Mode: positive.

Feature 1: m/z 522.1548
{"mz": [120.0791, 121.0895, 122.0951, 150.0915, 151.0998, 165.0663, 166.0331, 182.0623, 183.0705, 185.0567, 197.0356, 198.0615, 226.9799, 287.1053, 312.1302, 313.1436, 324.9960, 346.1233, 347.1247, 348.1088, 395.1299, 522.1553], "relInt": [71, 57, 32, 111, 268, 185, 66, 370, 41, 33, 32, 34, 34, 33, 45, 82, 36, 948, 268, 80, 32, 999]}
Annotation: Likely formula C23H27N3O9S ([M+H]+, ion C23H28N3O9S+). Class: Organooxygen compounds. Confidence 0.74. RT 2.8 min.
Peaks: 346.1233 C13H20N3O8+ (loss of C10H8OS); 313.1436 C19H21O4+; 182.0623 C9H12NOS+; 165.0663 C8H9N2O2+; 151.0998 C9H13NO+•; 150.0915 C9H12NO+

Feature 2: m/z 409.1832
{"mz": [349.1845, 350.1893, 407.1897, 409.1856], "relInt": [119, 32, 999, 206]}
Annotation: Tentative composition C16H34KO9+. This ion alone may not settle the call. Some main peaks are unassigned, so the spectrum may be mixed. RT 2.8 min.

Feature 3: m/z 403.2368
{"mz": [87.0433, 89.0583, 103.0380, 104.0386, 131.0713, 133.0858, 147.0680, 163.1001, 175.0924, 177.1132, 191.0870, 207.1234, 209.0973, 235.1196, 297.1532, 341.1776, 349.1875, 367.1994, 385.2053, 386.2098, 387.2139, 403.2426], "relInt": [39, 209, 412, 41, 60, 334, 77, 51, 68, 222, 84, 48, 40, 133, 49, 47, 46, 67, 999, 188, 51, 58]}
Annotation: Reads as magnesium adduct ion (MgC14H36N4O6Na+). Confidence 0.73. RT 2.8 min.

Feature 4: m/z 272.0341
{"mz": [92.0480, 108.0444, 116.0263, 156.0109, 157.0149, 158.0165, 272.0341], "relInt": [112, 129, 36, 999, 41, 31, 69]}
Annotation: Candidate ion formulas, none certain: C9H10N3O5S+ 0.21. Fragments with one fitting formula: 108.0444 C6H6NO+. RT 2.8 min.

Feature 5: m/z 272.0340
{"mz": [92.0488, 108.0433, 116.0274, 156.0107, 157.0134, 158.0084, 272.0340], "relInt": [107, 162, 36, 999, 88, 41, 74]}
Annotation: Candidate ion formulas, none certain: C9H10N3O5S+ 0.23. Fragments with one fitting formula: 92.0488 C6H6N+. RT 2.8 min.

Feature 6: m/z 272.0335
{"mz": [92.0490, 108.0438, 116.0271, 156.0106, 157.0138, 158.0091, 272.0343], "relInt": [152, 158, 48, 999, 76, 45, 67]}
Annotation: Candidate ion formulas, none certain: C9H10N3O5S+ 0.90. The first would be C9H9N3O5S as [M+H]+. Assuming C9H10N3O5S+: fragment formulas: 156.0106 C6H6NO2S+, 116.0271 C3H6N3S+, 108.0438 C6H6NO+, 92.0490 C6H6N+. RT 2.9 min.

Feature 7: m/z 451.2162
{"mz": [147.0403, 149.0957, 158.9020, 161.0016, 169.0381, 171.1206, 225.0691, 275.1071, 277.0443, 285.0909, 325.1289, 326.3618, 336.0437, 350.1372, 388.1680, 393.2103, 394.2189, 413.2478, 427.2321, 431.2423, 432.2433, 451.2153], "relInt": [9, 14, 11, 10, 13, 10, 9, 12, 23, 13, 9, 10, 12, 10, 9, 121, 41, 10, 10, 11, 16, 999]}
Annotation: Tentative composition C25H31N4O2S+. Confidence 0.66. RT 2.9 min.
Peaks: 451.2153 C25H31N4O2S+ (precursor); 394.2189 C23H30N4S+•; 393.2103 C23H29N4S+ (loss of C2H2O2); 285.0909 C20H13O2+ (loss of C5H18N4S); 275.1071 C19H15O2+ (loss of C6H16N4S); 171.1206 C10H19S+; 149.0957 C10H13O+

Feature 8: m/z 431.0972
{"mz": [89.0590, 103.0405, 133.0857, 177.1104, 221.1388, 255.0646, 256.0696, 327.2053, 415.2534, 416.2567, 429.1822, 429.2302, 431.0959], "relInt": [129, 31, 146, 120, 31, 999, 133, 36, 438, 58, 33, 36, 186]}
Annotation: Precursor loses C6H8O6 to 255.0646. Fragments with one fitting formula: 133.0857 C6H13O3+, 89.0590 C4H9O2+. RT 2.9 min.

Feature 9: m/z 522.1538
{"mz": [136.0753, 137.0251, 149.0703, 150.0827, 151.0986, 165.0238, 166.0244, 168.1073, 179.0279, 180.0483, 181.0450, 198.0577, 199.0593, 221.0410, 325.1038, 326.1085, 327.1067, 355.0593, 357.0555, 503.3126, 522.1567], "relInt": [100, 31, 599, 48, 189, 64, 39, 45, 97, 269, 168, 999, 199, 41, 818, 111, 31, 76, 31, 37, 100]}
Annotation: Tentative composition C23H28N3O9S+. Confidence 0.57. RT 2.9 min.
Peaks: 522.1567 C23H28N3O9S+ (precursor); 221.0410 C15H9S+; 198.0577 C9H12NO2S+; 181.0450 C4H9N2O6+; 180.0483 C9H10NOS+; 179.0279 C8H7N2OS+; 151.0986 C9H13NO+•; 149.0703 C8H9N2O+; 136.0753 C8H10NO+

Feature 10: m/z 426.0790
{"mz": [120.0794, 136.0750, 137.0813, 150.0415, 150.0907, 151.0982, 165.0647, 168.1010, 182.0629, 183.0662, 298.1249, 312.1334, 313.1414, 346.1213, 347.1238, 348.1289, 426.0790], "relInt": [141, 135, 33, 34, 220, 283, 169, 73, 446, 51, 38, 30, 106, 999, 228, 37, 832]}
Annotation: Likely formula C17H19N3O6S2 ([M+H]+, ion C17H20N3O6S2+). Confidence 0.73. RT 2.9 min.
Peaks: 426.0790 C17H20N3O6S2+ (precursor); 346.1213 C17H20N3O3S+ (loss of SO3); 313.1414 C17H19N3O3+•; 182.0629 C9H12NOS+; 168.1010 C9H14NO2+; 165.0647 C8H9N2O2+; 151.0982 C9H13NO+•; 150.0907 C9H12NO+; 136.0750 C8H10NO+

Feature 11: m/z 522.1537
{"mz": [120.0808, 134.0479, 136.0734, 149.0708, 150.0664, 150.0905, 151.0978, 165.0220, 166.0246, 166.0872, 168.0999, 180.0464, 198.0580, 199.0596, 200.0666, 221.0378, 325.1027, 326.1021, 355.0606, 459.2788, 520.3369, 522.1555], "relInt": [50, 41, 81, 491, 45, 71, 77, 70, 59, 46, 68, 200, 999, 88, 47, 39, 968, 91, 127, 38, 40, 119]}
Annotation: Tentative composition C23H28N3O9S+. Confidence 0.57. RT 2.9 min.
Peaks: 522.1555 C23H28N3O9S+ (precursor); 355.0606 C17H13N3O4S+•; 326.1021 C18H16NO5+ (loss of C5H12N2O4S); 325.1027 C14H17N2O7+ (loss of C9H11NO2S); 200.0666 C7H10N3O4+; 198.0580 C9H12NO2S+; 180.0464 C9H10NOS+; 166.0246 C6H4N3O3+; 165.0220 C5H9O4S+; 150.0905 C9H12NO+; 150.0664 C7H8N3O+; 149.0708 C8H9N2O+; 120.0808 C8H10N+

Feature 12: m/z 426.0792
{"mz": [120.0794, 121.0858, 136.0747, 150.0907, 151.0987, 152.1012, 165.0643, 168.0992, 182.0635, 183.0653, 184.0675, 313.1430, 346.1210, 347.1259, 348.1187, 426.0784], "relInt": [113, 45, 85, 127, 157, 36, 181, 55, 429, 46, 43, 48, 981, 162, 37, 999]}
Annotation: Likely formula C17H19N3O6S2 ([M+H]+, ion C17H20N3O6S2+). Confidence 0.74. RT 2.9 min.
Peaks: 426.0784 C17H20N3O6S2+ (precursor); 346.1210 C17H20N3O3S+ (loss of SO3); 182.0635 C9H12NOS+; 151.0987 C9H13NO+•; 150.0907 C9H12NO+; 136.0747 C8H10NO+; 121.0858 C5H13O3+

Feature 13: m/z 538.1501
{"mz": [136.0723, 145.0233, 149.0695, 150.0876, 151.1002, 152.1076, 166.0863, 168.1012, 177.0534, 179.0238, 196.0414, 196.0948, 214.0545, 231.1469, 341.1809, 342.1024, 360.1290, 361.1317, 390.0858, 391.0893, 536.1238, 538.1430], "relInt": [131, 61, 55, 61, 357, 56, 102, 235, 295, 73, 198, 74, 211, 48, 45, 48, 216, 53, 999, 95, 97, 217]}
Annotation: [M+H]+ of C23H27N3O10S; a weak lead is COc1ccc2nc(S(=O)Cc3ncc(COC4OC(C(=O)O)C(O)C(O)C4O)c(OC)c3C)[nH]c2c1 or something close to it. Class: Benzimidazoles. Confidence 0.54. RT 3.0 min.
Peaks: 538.1430 C23H28N3O10S+ (precursor); 390.0858 C15H20NO9S+ (loss of C8H8N2O); 360.1290 C15H22NO9+ (loss of C8H6N2OS); 214.0545 C5H12NO8+; 196.0414 C9H10NO2S+; 177.0534 C10H9O3+; 168.1012 C9H14NO2+; 166.0863 C9H12NO2+; 152.1076 C9H14NO+; 150.0876 C4H12N3O3+; 145.0233 C4H5N2O4+
Candidates for C23H27N3O10S [M+H]+, with the chance of each: COc1ccc2nc(S(=O)Cc3ncc(COC4OC(C(=O)O)C(O)C(O)C4O)c(OC)c3C)[nH]c2c1: 54%; other: 46%

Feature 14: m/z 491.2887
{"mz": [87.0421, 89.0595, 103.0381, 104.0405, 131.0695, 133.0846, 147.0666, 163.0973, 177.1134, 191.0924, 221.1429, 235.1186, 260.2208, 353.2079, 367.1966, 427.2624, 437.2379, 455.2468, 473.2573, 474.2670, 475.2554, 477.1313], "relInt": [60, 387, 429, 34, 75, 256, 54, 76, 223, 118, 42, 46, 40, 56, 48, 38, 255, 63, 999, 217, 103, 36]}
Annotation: Fragments with one fitting formula: 163.0973 C8H11N4+, 147.0666 C7H7N4+, 89.0595 C4H9O2+. RT 3.0 min.

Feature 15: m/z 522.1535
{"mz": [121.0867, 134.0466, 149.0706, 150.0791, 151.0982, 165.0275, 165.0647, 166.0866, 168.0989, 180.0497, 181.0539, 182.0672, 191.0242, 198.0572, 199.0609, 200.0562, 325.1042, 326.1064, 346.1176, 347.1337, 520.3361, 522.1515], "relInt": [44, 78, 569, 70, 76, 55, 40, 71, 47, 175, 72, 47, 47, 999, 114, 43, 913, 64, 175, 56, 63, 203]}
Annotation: Tentative composition C23H28N3O9S+. Confidence 0.57. RT 3.0 min.
Peaks: 522.1515 C23H28N3O9S+ (precursor); 347.1337 C15H23O9+ (loss of C8H5N3S); 346.1176 C20H16N3O3+ (loss of C3H12O6S); 325.1042 C17H15N3O4+•; 198.0572 C9H12NO2S+; 180.0497 C5H10NO6+; 166.0866 C9H12NO2+; 149.0706 C8H9N2O+

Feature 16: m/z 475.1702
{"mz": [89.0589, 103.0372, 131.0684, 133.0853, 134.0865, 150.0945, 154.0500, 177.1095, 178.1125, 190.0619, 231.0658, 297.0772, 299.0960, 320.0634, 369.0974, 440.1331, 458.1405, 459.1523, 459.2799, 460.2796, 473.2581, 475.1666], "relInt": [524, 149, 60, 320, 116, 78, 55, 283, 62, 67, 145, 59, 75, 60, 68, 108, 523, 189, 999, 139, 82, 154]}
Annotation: Precursor loses H2O + NH3 to 440.1331. Fragments with one fitting formula: 154.0500 C7H8NO3+, 133.0853 C6H13O3+. RT 3.0 min.

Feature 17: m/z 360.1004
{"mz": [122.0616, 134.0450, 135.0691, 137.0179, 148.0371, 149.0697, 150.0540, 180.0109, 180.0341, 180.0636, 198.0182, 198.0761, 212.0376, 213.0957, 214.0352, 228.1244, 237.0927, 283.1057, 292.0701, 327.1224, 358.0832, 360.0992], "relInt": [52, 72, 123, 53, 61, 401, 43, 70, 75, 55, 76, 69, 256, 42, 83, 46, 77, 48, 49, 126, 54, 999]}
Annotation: Likely Omeprazole sulfide 5-carboxylic acid, COc1ccc2nc(SCc3ncc(C(=O)O)c(OC)c3C)[nH]c2c1 or a close isomer (C17H17N3O4S, [M+H]+). Confidence 0.74. RT 3.0 min.
Peaks: 360.0992 C17H18N3O4S+ (precursor); 292.0701 C16H10N3O3+ (loss of CH8OS); 237.0927 C11H15N3OS+•; 228.1244 C14H16N2O+•; 212.0376 C9H10NO3S+ (loss of C8H8N2O); 198.0761 C9H12NO4+ (loss of C8H6N2S); 180.0341 C8H8N2OS+•; 180.0109 C8H6NO2S+ (loss of C9H12N2O2); 150.0540 C8H8NO2+; 149.0697 C8H9N2O+; 134.0450 C4H8NO4+
Candidates for C17H17N3O4S [M+H]+, with the chance of each: Omeprazole sulfide 5-carboxylic acid, COc1ccc2nc(SCc3ncc(C(=O)O)c(OC)c3C)[nH]c2c1: 45%; other: 55%

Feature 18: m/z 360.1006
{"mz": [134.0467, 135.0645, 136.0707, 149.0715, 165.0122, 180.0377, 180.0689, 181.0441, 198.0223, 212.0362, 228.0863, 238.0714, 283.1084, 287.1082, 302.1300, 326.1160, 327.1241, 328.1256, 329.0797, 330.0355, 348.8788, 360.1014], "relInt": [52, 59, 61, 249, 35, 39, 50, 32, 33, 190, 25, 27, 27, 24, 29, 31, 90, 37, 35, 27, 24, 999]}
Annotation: Likely Omeprazole sulfide 5-carboxylic acid, COc1ccc2nc(SCc3ncc(C(=O)O)c(OC)c3C)[nH]c2c1 or a close isomer (C17H17N3O4S, [M+H]+). Class: Benzimidazoles. A better scan would help confirm this. Confidence 0.76. RT 3.0 min.
Peaks: 360.1014 C17H18N3O4S+ (precursor); 198.0223 C8H8NO3S+ (loss of C9H10N2O); 165.0122 C7H5N2OS+ (loss of C10H13NO3); 149.0715 C8H9N2O+; 136.0707 C3H10N3O3+; 135.0645 C5H11O4+; 134.0467 C7H6N2O+•
Candidates for C17H17N3O4S [M+H]+, with the chance of each: Omeprazole sulfide 5-carboxylic acid, COc1ccc2nc(SCc3ncc(C(=O)O)c(OC)c3C)[nH]c2c1: 47%; COC(=O)c1c[nH]c(CSc2nc3ccc(OC)cc3[nH]2)c(C)c1=O (in silico): 8%; other: 45%

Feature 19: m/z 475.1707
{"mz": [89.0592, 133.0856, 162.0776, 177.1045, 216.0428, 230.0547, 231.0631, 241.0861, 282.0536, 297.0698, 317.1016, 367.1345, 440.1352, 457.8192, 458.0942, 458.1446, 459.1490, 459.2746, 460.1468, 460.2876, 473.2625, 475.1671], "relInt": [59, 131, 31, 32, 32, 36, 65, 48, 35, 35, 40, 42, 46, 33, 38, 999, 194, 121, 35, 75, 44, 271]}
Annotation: Fragments with one fitting formula: 133.0856 C6H13O3+, 89.0592 C4H9O2+. RT 3.0 min.

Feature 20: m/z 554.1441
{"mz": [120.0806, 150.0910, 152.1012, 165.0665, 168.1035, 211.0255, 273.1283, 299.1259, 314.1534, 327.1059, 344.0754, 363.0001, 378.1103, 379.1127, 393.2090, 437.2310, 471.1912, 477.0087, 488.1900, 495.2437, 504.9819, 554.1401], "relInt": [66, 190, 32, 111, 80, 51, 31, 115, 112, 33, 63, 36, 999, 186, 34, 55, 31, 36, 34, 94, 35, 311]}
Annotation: Likely formula C23H27N3O11S ([M+H]+, ion C23H28N3O11S+). Class: Benzimidazoles. A better scan would help confirm this. Confidence 0.72. RT 3.1 min.
Peaks: 554.1401 C23H28N3O11S+ (precursor); 378.1103 C17H20N3O5S+ (loss of C6H8O6); 165.0665 C8H9N2O2+; 150.0910 C9H12NO+; 120.0806 C8H10N+

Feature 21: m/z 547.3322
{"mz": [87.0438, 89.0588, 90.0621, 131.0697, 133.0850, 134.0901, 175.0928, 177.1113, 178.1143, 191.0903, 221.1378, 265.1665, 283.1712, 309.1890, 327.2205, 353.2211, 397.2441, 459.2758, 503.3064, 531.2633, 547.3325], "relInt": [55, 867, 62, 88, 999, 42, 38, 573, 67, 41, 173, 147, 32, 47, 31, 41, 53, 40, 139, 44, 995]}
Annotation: Likely dodecaethylene glycol, OCCOCCOCCOCCOCCOCCOCCOCCOCCOCCOCCOCCO (C24H50O13, [M+H]+). Class: Organooxygen compounds. Confidence 0.70. RT 3.1 min.
Peaks: 547.3325 C24H51O13+ (precursor); 503.3064 C22H47O12+ (loss of C2H4O); 221.1378 C10H21O5+ from *CCOCCOCCOCCOCCO; 191.0903 C8H15O5+; 177.1113 C8H17O4+ from *CCOCCOCCOCCO; 133.0850 C6H13O3+ from *CCOCCOCCO; 131.0697 C6H11O3+; 89.0588 C4H9O2+ from *CCOCCO; 87.0438 C4H7O2+
Candidates for C24H50O13 [M+H]+, with the chance of each: dodecaethylene glycol, OCCOCCOCCOCCOCCOCCOCCOCCOCCOCCOCCOCCO: 70%; other: 30%

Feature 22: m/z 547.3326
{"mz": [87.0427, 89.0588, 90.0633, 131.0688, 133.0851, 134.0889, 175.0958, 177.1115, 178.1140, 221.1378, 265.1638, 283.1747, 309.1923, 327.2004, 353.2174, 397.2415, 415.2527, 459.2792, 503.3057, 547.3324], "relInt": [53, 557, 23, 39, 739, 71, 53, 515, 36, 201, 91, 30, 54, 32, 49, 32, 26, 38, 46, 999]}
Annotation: Likely dodecaethylene glycol, OCCOCCOCCOCCOCCOCCOCCOCCOCCOCCOCCOCCO (C24H50O13, [M+H]+). Class: Organooxygen compounds. Confidence 0.71. RT 3.1 min.
Peaks: 547.3324 C24H51O13+ (precursor); 503.3057 C22H47O12+ (loss of C2H4O); 459.2792 C20H43O11+ from *OCCOCCOCCOCCOCCOCCOCCOCCOCCOCCO; 397.2415 C18H37O9+ from *CCOCCOCCOCCOCCOCCOCCOCCOCCO; 353.2174 C16H33O8+ from *CCOCCOCCOCCOCCOCCOCCOCCO; 327.2004 C14H31O8+ from *OCCOCCOCCOCCOCCOCCOCCO; 265.1638 C12H25O6+ from *CCOCCOCCOCCOCCOCCO; 221.1378 C10H21O5+ from *CCOCCOCCOCCOCCO; 177.1115 C8H17O4+ from *CCOCCOCCOCCO; 175.0958 C8H15O4+; 133.0851 C6H13O3+ from *CCOCCOCCO; 89.0588 C4H9O2+ from *CCOCCO
Candidates for C24H50O13 [M+H]+, with the chance of each: dodecaethylene glycol, OCCOCCOCCOCCOCCOCCOCCOCCOCCOCCOCCOCCO: 71%; other: 29%

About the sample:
Sample origin: Homo sapiens
Acquired on: maXis
Study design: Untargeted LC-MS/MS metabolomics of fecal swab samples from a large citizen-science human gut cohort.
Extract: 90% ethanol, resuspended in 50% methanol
Material: feces
Clinical group: unhealthy (not otherwise specified)
Data set: AmericanGut3K dataset
Repository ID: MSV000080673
